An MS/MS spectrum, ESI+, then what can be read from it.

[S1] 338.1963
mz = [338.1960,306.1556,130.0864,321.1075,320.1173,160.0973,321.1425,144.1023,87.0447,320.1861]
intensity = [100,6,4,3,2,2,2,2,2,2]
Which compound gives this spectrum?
Precursor loses H2O to 320.1861. Tentative composition C18H28NO5+. This ion alone may not settle the call. Elutes at 0.7 min.

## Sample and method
Source given for the study: environmental samples
Acquired on: Q Exactive
Sample: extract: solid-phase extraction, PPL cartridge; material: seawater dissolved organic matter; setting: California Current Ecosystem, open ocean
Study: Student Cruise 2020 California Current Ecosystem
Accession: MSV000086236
